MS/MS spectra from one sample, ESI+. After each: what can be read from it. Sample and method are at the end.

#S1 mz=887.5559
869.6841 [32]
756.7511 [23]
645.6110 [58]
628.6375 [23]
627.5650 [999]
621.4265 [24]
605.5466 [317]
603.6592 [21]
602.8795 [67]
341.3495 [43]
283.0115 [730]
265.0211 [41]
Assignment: Tentatively the lipid PI 38:4 (C47H83O13P, [M+H]+). This scan alone may not settle the call. Estimated probability 0.68. Elutes at 5030 s.
Peak assignments: 605.5466: C39H73O4+; 627.5650: C42H75O3+; 645.6110: C43H81O3+

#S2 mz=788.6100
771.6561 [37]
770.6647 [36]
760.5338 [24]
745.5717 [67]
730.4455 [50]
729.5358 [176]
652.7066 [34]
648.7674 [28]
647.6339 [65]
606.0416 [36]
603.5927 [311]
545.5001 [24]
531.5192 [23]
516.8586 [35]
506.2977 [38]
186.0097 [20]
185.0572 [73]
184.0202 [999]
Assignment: Tentative composition C44H87NO8P+. Elutes at 5032 s.

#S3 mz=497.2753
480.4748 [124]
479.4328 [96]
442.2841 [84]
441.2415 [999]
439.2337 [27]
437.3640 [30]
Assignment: Ion formula C28H43NaO4P+; adduct and structure open. This ion alone may not settle the call. Some main peaks are unassigned, so the spectrum may be mixed. Elutes at 5037 s.

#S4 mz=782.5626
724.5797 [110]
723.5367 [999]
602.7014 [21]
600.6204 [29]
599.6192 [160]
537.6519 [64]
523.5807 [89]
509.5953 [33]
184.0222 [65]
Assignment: Tentative composition C44H81NO8P+. This scan alone may not settle the call. Elutes at 5047 s.

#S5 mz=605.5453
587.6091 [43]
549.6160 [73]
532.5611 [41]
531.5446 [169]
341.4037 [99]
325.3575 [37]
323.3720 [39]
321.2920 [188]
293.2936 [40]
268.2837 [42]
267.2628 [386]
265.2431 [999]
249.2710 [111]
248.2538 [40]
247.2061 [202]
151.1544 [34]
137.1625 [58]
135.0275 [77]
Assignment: Tentative composition C39H73O4+. Elutes at 5066 s.

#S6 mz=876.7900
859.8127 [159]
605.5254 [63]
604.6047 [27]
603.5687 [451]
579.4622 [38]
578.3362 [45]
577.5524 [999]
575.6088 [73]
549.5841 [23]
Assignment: Tentative composition C55H106NO6+. Elutes at 5068 s.
Peak assignments: 575.6088: C40H79O+; 577.5524: C38H73O3+; 603.5687: C40H75O3+

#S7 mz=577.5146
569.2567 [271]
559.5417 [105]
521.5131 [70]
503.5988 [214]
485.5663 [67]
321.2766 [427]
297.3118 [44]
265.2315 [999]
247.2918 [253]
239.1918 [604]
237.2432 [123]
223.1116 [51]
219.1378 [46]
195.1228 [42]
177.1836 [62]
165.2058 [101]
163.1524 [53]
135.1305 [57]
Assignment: Tentative composition C37H69O4+. Elutes at 5072 s.

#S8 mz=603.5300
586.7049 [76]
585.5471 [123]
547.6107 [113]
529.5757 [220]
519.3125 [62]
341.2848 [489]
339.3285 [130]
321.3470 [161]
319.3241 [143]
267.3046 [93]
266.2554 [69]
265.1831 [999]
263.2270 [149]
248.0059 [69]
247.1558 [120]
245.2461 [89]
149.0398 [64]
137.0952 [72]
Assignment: Ion formula C39H71O4+; adduct and structure open. This scan alone may not settle the call. Some main peaks are unassigned, so the spectrum may be mixed. Elutes at 5077 s.

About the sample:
Species: Homo sapiens
MS platform: LTQ Orbitrap Velos
Preparation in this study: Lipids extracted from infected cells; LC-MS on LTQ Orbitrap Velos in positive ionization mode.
Sample: strain: 2B4; method: lipidomics, positive ionization, LTQ Orbitrap Velos; dose: MOI 5; time: 36 h post-infection; treatment: mock infection; material: cells
Dataset: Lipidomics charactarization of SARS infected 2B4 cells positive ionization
Tags: proteomics
